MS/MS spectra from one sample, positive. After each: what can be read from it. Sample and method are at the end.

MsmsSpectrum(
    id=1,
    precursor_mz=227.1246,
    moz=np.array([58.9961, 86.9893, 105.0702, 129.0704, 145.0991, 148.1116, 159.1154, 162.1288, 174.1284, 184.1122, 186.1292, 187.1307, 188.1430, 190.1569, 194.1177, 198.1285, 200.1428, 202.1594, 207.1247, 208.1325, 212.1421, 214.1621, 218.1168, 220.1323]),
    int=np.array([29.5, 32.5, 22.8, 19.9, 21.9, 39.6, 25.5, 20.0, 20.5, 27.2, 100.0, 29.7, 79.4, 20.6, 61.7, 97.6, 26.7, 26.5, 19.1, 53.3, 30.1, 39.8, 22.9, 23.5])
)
By mass alone: 148.1116 C10H14N+. Retention time: 72 s.

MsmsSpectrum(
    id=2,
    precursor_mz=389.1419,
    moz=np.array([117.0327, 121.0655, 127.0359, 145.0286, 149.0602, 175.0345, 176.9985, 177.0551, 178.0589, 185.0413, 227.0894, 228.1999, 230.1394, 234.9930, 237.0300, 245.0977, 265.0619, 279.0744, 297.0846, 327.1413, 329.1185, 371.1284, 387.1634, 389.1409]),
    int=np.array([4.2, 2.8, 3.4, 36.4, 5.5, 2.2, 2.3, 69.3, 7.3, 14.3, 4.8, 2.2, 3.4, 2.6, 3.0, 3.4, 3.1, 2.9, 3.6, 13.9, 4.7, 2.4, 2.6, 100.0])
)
Ion C15H26NaO10+, likely [M+Na]+ of C15H26O10; structure open. (p = 0.85). Retention time: 74 s.
Peak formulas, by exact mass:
389.1409 C15H26NaO10+ precursor
327.1413 C14H24NaO7+ loss of CH2O3
227.0894 C9H16NaO5+
185.0413 C6H10NaO5+
177.0551 C10H9O3+
149.0602 C9H9O2+
145.0286 C9H5O2+
127.0359 C4H8NaO3+
117.0327 C8H5O+

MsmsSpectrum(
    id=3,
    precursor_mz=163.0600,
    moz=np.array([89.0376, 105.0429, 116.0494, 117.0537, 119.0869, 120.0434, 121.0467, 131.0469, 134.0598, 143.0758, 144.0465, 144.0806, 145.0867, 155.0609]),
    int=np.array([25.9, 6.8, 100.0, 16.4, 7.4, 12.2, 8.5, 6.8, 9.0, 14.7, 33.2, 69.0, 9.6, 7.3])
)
No confident match or formula. Retention time: 74 s.

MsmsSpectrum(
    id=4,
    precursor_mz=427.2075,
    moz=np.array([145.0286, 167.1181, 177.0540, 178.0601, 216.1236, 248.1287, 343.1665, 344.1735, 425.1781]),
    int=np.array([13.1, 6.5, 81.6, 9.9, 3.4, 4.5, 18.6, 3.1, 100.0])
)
Ion C20H31N2O8+, likely [M+H]+ of C20H30N2O8; structure open. Retention time: 76 s.

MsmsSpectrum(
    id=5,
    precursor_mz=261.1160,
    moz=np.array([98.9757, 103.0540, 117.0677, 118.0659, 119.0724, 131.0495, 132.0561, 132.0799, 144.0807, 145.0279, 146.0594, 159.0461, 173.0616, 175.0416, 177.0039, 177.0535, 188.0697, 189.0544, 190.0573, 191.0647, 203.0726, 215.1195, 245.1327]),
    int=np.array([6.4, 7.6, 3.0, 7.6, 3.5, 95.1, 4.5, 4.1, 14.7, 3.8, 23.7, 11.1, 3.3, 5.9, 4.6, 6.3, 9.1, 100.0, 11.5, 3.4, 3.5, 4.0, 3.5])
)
By mass alone: 144.0807 C10H10N+, 103.0540 C8H7+. Retention time: 81 s.

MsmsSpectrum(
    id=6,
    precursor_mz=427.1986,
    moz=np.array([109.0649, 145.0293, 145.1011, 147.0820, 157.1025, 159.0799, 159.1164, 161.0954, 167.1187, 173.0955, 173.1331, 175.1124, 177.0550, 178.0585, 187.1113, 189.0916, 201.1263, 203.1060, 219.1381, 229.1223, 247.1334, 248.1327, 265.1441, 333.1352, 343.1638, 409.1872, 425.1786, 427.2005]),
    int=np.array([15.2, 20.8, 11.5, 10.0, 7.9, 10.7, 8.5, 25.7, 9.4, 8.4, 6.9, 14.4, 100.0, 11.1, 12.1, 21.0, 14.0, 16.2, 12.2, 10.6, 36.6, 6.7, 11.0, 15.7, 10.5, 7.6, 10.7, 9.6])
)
By mass alone: 159.1164 C12H15+, 159.0799 C11H11O+, 145.1011 C11H13+, 109.0649 C7H9O+. Retention time: 82 s.

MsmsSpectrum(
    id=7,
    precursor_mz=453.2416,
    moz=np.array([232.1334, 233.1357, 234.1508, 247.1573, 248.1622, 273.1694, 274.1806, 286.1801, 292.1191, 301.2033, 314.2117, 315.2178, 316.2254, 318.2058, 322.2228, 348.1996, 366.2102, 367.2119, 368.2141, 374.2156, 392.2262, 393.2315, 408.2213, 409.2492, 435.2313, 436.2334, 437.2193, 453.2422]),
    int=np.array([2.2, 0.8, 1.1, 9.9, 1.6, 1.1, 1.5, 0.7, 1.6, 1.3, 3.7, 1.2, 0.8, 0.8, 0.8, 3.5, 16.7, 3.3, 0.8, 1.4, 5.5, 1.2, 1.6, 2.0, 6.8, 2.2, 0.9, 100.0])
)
Losses from the precursor: H2O to 435.2313. Candidate ion formulas, none certain: C23H37N2O5S+ (score 0.58, explains 73%). Assuming C23H37N2O5S+: fragments: 435.2313 C23H35N2O4S+, 408.2213 C22H34NO4S+, 392.2262 C22H34NO3S+, 374.2156 C22H32NO2S+, 366.2102 C20H32NO3S+, 348.1996 C20H30NO2S+, 318.2058 C19H28NO3+, 314.2117 C20H28NO2+, 286.1801 C18H24NO2+, 274.1806 C17H24NO2+, 273.1694 C14H25O5+, 232.1334 C14H18NO2+. Retention time: 86 s.

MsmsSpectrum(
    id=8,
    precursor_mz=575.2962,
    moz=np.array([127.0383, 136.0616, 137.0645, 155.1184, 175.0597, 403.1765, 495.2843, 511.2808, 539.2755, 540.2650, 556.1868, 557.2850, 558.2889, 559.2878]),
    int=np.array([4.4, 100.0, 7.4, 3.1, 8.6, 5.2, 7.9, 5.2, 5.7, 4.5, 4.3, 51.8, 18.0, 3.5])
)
Losses from the precursor: H2O to 557.2850. By mass alone: 136.0616 C5H6N5+. Commonly read as 136.0616 (protonated adenine), though other structures fit. Retention time: 88 s.

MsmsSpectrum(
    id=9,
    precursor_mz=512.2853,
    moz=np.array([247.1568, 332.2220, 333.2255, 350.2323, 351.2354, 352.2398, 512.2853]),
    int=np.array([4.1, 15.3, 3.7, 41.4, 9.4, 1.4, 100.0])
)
Ion C26H42NO9+, likely [M+H]+ of C26H41NO9; structure open. (p = 0.80). Retention time: 89 s.
Peak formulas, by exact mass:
512.2853 C26H42NO9+ precursor
350.2323 C20H32NO4+
332.2220 C20H30NO3+

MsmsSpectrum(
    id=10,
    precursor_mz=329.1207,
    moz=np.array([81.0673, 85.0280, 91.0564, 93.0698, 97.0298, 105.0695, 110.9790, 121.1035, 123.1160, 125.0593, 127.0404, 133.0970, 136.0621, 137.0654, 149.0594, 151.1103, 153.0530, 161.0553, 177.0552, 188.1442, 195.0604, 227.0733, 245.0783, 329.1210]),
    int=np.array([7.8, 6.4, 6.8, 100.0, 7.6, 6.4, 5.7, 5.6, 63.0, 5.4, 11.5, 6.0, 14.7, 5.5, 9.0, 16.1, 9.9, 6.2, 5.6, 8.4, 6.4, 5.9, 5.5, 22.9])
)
By mass alone: 136.0621 C5H6N5+, 133.0970 C5H13N2O2+, 125.0593 C7H9O2+, 105.0695 C8H9+, 93.0698 C7H9+, 85.0280 C4H5O2+. Retention time: 90 s.

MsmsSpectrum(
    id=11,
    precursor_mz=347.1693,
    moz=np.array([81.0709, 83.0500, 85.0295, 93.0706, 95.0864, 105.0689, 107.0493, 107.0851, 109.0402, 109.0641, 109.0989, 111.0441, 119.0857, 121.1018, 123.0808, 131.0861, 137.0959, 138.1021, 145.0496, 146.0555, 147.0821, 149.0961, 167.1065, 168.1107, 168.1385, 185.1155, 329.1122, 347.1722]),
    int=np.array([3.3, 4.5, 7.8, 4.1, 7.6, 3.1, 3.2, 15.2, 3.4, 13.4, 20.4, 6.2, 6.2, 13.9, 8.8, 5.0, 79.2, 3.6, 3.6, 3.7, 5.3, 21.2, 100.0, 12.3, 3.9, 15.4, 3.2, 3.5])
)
Ion C16H27O8+, likely [M+H]+ of C16H26O8; structure open. (p = 0.90). Retention time: 91 s.
Peak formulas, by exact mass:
347.1722 C16H27O8+ precursor
167.1065 C10H15O2+
149.0961 C10H13O+
137.0959 C9H13O+
131.0861 C10H11+
123.0808 C8H11O+
121.1018 C9H13+
119.0857 C9H11+
111.0441 C6H7O2+
109.0641 C7H9O+
107.0851 C8H11+
95.0864 C7H11+
93.0706 C7H9+
83.0500 C5H7O+

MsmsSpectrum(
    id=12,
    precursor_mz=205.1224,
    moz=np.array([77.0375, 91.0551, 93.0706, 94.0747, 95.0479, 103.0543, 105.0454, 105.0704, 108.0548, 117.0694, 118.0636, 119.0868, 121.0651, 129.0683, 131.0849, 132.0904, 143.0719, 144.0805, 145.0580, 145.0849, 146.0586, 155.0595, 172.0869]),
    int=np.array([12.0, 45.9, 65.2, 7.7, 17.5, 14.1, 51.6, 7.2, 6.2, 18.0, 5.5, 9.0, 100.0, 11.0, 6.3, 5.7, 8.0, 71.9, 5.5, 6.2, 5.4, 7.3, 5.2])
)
Ion formula probably C13H17O2+. The call may need more than this one scan. (p = 0.84). Retention time: 94 s.
Peak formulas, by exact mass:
131.0849 C10H11+ loss of C3H6O2
121.0651 C8H9O+ loss of C5H8O
117.0694 C9H9+ loss of C4H8O2
105.0704 C8H9+
103.0543 C8H7+
93.0706 C7H9+
91.0551 C7H7+

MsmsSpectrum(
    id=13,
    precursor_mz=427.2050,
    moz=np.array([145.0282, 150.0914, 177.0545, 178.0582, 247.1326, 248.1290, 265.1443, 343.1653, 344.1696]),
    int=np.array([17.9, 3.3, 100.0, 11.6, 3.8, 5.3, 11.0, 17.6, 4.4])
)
Candidate ion formulas, none certain: C18H32N2NaO8+ (score 0.41, explains 82%). Retention time: 96 s.

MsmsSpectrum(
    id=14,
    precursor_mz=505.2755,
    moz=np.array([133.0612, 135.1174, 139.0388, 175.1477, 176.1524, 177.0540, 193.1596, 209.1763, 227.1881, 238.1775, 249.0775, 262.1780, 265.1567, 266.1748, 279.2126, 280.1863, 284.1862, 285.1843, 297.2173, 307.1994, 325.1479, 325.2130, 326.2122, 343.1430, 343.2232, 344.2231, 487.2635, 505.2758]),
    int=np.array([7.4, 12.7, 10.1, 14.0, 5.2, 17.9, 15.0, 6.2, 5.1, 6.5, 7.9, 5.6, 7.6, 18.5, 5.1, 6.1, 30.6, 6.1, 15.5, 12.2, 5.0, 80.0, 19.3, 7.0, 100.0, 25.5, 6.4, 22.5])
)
Losses from the precursor: C6H10O5 to 343.2232, C6H12O6 to 325.2130. By mass alone: 139.0388 C7H7O3+. Retention time: 109 s.

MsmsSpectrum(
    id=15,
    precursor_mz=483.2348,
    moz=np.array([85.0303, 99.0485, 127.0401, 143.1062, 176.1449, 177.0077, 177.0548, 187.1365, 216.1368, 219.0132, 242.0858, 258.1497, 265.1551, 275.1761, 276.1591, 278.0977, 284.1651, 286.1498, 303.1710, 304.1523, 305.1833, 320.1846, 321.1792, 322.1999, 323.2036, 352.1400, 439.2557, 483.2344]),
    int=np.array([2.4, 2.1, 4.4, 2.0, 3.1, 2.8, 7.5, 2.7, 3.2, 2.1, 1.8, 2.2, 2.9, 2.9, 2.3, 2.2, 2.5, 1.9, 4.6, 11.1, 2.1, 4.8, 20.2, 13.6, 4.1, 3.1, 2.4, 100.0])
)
Losses from the precursor: C6H12O6 to 303.1710. By mass alone: 143.1062 C8H15O2+. Retention time: 109 s.

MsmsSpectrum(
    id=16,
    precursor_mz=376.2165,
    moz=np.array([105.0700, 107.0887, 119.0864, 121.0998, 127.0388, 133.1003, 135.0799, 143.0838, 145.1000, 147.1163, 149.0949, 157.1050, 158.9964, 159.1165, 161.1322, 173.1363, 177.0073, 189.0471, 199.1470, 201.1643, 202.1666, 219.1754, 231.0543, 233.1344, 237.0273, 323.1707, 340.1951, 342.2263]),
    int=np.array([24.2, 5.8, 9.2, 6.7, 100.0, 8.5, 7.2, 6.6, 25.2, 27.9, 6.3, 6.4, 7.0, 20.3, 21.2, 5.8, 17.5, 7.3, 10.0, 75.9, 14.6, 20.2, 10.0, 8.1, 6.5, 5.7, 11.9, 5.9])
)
Losses from the precursor: 2 H2O to 340.1951. By mass alone: 161.1322 C12H17+, 159.1165 C12H15+, 147.1163 C11H15+, 135.0799 C9H11O+, 127.0388 C6H7O3+, 105.0700 C8H9+. Retention time: 109 s.

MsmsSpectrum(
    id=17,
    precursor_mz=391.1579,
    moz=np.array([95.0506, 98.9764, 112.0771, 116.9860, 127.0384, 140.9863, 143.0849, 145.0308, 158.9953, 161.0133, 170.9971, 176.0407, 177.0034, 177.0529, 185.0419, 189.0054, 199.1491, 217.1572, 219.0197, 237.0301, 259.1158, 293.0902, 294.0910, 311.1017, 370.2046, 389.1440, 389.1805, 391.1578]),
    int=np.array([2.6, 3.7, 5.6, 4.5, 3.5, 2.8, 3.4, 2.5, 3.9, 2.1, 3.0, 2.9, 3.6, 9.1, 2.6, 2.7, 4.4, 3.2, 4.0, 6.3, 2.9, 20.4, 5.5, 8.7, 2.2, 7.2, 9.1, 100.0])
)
Ion formula C15H28NaO10+; adduct and structure open. This ion alone may not settle the call. Retention time: 122 s.

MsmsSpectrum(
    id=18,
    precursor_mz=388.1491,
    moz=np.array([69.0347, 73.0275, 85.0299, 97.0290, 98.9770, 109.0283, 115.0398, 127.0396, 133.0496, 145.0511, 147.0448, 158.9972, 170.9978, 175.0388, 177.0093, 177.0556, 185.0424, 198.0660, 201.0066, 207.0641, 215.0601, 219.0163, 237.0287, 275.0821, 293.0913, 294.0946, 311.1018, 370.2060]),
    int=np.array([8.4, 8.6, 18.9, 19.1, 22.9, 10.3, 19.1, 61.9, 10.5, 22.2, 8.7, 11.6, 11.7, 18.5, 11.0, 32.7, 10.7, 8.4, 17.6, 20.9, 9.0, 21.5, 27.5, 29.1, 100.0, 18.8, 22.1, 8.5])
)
By mass alone: 145.0511 C7H5N4+, 133.0496 C5H9O4+, 109.0283 C6H5O2+. Retention time: 123 s.

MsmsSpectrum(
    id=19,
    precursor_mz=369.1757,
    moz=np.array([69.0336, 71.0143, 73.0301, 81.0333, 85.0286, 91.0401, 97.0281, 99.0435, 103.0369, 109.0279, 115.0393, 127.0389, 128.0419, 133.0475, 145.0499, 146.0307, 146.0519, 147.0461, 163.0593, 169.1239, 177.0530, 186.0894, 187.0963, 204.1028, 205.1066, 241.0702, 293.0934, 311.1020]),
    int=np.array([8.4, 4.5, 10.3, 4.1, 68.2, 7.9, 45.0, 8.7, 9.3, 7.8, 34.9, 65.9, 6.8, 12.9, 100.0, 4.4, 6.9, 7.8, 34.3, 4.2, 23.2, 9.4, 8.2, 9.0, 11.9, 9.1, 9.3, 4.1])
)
Ion C15H29O10+, likely [M+H]+ of C15H28O10; structure open. (p = 0.87). Retention time: 124 s.
Peak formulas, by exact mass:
205.1066 C9H17O5+
187.0963 C9H15O4+
163.0593 C6H11O5+
145.0499 C6H9O4+
127.0389 C6H7O3+
115.0393 C5H7O3+
109.0279 C6H5O2+
99.0435 C5H7O2+
97.0281 C5H5O2+
85.0286 C4H5O2+
81.0333 C5H5O+
69.0336 C4H5O+

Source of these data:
Source given for the study: food metagenome
Mass spectrometer: maXis
Extract: ethanol-water (19:1)
Method: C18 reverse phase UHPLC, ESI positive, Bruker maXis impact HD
Setting: solid material, frozen
Material: Orange_peel
Food category: food_source_plant
Dataset: GFOP - Food - Beverage - Data set 1
